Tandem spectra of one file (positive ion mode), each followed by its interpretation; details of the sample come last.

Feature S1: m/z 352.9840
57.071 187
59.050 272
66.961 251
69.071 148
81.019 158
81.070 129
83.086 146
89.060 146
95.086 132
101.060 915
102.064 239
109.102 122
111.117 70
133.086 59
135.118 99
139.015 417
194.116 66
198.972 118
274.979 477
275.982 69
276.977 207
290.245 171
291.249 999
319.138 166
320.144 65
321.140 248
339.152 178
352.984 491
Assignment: By mass alone: 135.118 C10H15+, 133.086 C6H13O3+, 111.117 C8H15+, 109.102 C8H13+, 101.060 C5H9O2+, 95.086 C7H11+, 89.060 C4H9O2+, 83.086 C6H11+, 81.070 C6H9+, 69.071 C5H9+. No confident formula. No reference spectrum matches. It comes off at 27.3 min.

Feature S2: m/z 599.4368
57.034 97 C3H5O+
59.050 999 C3H7O+
89.060 73 C4H9O2+
101.060 199 C5H9O2+
115.076 52 C6H11O2+
117.091 215 C6H13O2+
133.086 35
Assignment: Tentatively CC(O)COC(C)COC(C)COC(C)COC(C)COCC(C)OCC(C)OCC(C)OCC(C)OCC(C)O or a related isomer (C30H62O11, [M+H]+). Likely class: Organooxygen compounds. It comes off at 27.4 min.
Possible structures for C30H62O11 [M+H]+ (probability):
- PPG (10), CC(O)COC(C)COC(C)COC(C)COC(C)COC(C)COC(C)COC(C)COC(C)COC(C)CO 0.30
- CC(O)COC(C)COC(C)COC(C)COC(C)COCC(C)OCC(C)OCC(C)OCC(C)OCC(C)O 0.13
- none of these 0.57

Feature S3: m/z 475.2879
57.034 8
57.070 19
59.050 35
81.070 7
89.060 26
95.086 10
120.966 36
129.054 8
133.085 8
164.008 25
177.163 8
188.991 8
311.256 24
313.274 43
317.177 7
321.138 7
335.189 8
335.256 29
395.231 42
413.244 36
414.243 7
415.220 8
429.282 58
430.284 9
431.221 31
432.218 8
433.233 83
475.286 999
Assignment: By mass alone: 95.086 C7H11+, 89.060 C4H9O2+, 81.070 C6H9+, 57.070 C4H9+. Possible markers: 89.060 (polyethylene glycol unit). No confident formula. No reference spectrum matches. It comes off at 27.3 min.

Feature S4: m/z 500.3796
57.034 64 C3H5O+
59.050 999 C3H7O+
89.060 35
115.076 49 C6H11O2+
117.091 386 C6H13O2+
175.133 69 C9H19O3+
238.216 121 C15H28NO+
276.950 58
336.804 39
338.801 68
438.395 242
439.397 79
Assignment: [M+NH4]+ of C24H50O9, probably PPG (8), CC(O)COC(C)COC(C)COC(C)COC(C)COC(C)COC(C)COC(C)CO. Likely class: Organooxygen compounds. It comes off at 27.2 min.
Possible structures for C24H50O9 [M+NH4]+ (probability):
- PPG (8), CC(O)COC(C)COC(C)COC(C)COC(C)COC(C)COC(C)COC(C)CO 0.83
- none of these 0.17

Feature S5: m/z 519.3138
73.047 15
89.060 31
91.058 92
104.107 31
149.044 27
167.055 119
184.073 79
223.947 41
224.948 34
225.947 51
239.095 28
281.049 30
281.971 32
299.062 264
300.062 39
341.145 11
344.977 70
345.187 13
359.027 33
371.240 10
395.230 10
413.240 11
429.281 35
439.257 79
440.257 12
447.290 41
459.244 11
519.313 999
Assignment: By mass alone: 104.107 C5H14NO+, 89.060 C4H9O2+. No confident formula. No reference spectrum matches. It comes off at 27.3 min.

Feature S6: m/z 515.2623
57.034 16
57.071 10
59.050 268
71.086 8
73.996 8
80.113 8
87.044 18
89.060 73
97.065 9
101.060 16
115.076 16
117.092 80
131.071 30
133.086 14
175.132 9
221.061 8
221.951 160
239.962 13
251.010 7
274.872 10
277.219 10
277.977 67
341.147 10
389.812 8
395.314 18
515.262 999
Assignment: By mass alone: 133.086 C6H13O3+, 131.071 C6H11O3+, 117.092 C6H13O2+, 115.076 C6H11O2+, 101.060 C5H9O2+, 89.060 C4H9O2+, 87.044 C4H7O2+. Possible markers: 89.060 (polyethylene glycol unit). No confident formula. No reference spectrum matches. It comes off at 27.3 min.

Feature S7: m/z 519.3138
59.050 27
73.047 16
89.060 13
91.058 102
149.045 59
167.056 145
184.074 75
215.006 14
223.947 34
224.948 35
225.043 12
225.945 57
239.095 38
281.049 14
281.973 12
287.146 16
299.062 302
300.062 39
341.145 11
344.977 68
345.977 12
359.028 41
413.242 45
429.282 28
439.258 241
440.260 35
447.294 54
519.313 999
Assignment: Reads as siloxane background ion. This scan alone may not settle the call. It comes off at 27.4 min.

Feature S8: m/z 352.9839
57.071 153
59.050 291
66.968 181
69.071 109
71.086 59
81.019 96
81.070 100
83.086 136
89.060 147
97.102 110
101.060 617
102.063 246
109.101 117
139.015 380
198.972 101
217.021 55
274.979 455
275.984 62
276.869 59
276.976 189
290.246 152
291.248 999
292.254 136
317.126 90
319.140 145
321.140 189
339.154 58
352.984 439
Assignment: By mass alone: 109.101 C8H13+, 101.060 C5H9O2+, 97.102 C7H13+, 89.060 C4H9O2+, 83.086 C6H11+, 81.070 C6H9+, 71.086 C5H11+, 69.071 C5H9+. No confident formula. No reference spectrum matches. It comes off at 27.5 min.

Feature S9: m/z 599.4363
57.034 79 C3H5O+
59.050 999 C3H7O+
89.060 67 C4H9O2+
101.060 221 C5H9O2+
115.076 44 C6H11O2+
117.091 201 C6H13O2+
Assignment: Tentatively CC(O)COC(C)COC(C)COC(C)COC(C)COCC(C)OCC(C)OCC(C)OCC(C)OCC(C)O or a related isomer (C30H62O11, [M+H]+). Likely class: Organooxygen compounds. It comes off at 27.3 min.
Possible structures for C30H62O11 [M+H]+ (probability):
- PPG (10), CC(O)COC(C)COC(C)COC(C)COC(C)COC(C)COC(C)COC(C)COC(C)COC(C)CO 0.30
- CC(O)COC(C)COC(C)COC(C)COC(C)COCC(C)OCC(C)OCC(C)OCC(C)OCC(C)O 0.13
- none of these 0.57

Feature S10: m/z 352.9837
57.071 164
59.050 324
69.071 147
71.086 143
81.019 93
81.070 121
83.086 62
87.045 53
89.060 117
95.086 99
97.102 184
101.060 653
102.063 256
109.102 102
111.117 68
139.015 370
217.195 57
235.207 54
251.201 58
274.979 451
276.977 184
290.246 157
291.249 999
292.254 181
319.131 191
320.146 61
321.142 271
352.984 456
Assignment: By mass alone: 111.117 C8H15+, 109.102 C8H13+, 101.060 C5H9O2+, 97.102 C7H13+, 95.086 C7H11+, 89.060 C4H9O2+, 87.045 C4H7O2+, 83.086 C6H11+, 81.070 C6H9+, 71.086 C5H11+, 69.071 C5H9+. No confident formula. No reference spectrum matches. It comes off at 27.2 min.

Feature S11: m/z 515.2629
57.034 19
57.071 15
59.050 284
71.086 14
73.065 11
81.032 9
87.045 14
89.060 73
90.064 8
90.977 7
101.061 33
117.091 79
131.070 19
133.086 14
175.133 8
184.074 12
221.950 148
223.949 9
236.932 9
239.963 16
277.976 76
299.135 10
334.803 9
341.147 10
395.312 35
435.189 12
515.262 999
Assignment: By mass alone: 133.086 C6H13O3+, 117.091 C6H13O2+, 89.060 C4H9O2+. Possible markers: 89.060 (polyethylene glycol unit). No confident formula. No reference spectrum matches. It comes off at 27.4 min.

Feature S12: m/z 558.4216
57.034 92 C3H5O+
57.071 22
59.050 999 C3H7O+
89.060 65 C4H9O2+
115.076 49 C6H11O2+
117.091 346 C6H13O2+
175.133 79 C9H19O3+
439.339 24
Assignment: Tentatively PPG (9), CC(O)COC(C)COC(C)COC(C)COC(C)COC(C)COC(C)COC(C)COC(C)CO (C27H56O10, [M+NH4]+). Likely class: Organooxygen compounds. It comes off at 27.5 min.
Possible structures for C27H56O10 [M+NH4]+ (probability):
- PPG (9), CC(O)COC(C)COC(C)COC(C)COC(C)COC(C)COC(C)COC(C)COC(C)CO 0.58
- none of these 0.42

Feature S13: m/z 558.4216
57.034 88 C3H5O+
59.050 999 C3H7O+
115.076 40 C6H11O2+
117.091 308 C6H13O2+
175.133 56 C9H19O3+
Assignment: Tentatively PPG (9), CC(O)COC(C)COC(C)COC(C)COC(C)COC(C)COC(C)COC(C)COC(C)CO (C27H56O10, [M+NH4]+). Likely class: Organooxygen compounds. It comes off at 27.2 min.
Possible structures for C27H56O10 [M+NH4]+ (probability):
- PPG (9), CC(O)COC(C)COC(C)COC(C)COC(C)COC(C)COC(C)COC(C)COC(C)CO 0.59
- none of these 0.41

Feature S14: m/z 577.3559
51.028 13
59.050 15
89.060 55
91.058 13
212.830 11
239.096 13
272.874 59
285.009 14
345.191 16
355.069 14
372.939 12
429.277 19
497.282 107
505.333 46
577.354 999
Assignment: By mass alone: 89.060 C4H9O2+, 59.050 C3H7O+. Possible markers: 89.060 (polyethylene glycol unit). No confident formula. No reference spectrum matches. It comes off at 27.4 min.

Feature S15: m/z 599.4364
57.034 79 C3H5O+
59.050 999 C3H7O+
87.044 24
89.060 92 C4H9O2+
90.977 21
101.060 245 C5H9O2+
115.075 29
117.091 172 C6H13O2+
133.086 40
320.294 21
507.413 24
Assignment: Tentatively CC(O)COC(C)COC(C)COC(C)COC(C)COCC(C)OCC(C)OCC(C)OCC(C)OCC(C)O or a related isomer (C30H62O11, [M+H]+). Likely class: Organooxygen compounds. It comes off at 27.2 min.
Possible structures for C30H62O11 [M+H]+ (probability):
- PPG (10), CC(O)COC(C)COC(C)COC(C)COC(C)COC(C)COC(C)COC(C)COC(C)COC(C)CO 0.30
- CC(O)COC(C)COC(C)COC(C)COC(C)COCC(C)OCC(C)OCC(C)OCC(C)OCC(C)O 0.13
- none of these 0.57

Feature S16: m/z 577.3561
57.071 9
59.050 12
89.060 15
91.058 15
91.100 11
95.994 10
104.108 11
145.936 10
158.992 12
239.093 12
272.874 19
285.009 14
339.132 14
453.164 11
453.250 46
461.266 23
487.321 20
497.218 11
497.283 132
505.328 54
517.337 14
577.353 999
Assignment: Neutral losses: C2H4O2 to 517.337. By mass alone: 104.108 C5H14NO+, 89.060 C4H9O2+, 59.050 C3H7O+. No confident formula. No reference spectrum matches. It comes off at 27.3 min.

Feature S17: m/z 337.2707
57.034 41 C3H5O+
57.071 155 C4H9+
59.050 805 C3H7O+
69.071 45 C5H9+
71.086 102 C5H11+
81.070 59 C6H9+
83.086 40 C6H11+
85.102 96 C6H13+
87.045 548 C4H7O2+
89.060 191
95.086 125 C7H11+
97.102 38 C7H13+
101.060 198 C5H9O2+
109.102 56 C8H13+
117.091 59 C6H13O2+
151.097 51
238.217 434
239.220 56
275.198 125
276.191 845
300.870 128
303.131 55
306.240 92
308.867 42
317.146 47
322.844 39
326.835 103
337.272 999 C19H38NaO3+ (precursor)
Assignment: Best ion formula, uncertain: C19H38NaO3+. Another ion of the same compound would help confirm this. It comes off at 27.4 min.

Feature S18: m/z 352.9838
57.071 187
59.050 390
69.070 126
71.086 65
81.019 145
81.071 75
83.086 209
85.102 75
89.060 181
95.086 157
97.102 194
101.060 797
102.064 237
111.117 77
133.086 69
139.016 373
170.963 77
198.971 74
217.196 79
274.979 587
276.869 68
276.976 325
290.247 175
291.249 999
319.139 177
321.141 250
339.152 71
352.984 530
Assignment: By mass alone: 133.086 C6H13O3+, 111.117 C8H15+, 101.060 C5H9O2+, 97.102 C7H13+, 95.086 C7H11+, 89.060 C4H9O2+, 85.102 C6H13+, 83.086 C6H11+, 81.071 C6H9+, 71.086 C5H11+, 69.070 C5H9+. Possible markers: 89.060 (polyethylene glycol unit). No confident formula. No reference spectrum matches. It comes off at 27.4 min.

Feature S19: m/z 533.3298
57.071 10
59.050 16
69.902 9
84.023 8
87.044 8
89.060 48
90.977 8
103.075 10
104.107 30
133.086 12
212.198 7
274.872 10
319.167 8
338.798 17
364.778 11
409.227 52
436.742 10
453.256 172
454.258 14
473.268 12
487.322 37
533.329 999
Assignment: By mass alone: 133.086 C6H13O3+, 104.107 C5H14NO+, 89.060 C4H9O2+, 59.050 C3H7O+, 57.071 C4H9+. Possible markers: 104.107 (choline), 89.060 (polyethylene glycol unit). No confident formula. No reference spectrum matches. It comes off at 27.4 min.

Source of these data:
Source: Bathymodiolus gladius
Mass spectrometer: Q Exactive
Preparation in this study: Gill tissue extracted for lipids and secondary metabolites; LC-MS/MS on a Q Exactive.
Material: gill tissue
Project: Bathymodiolus comp
Repository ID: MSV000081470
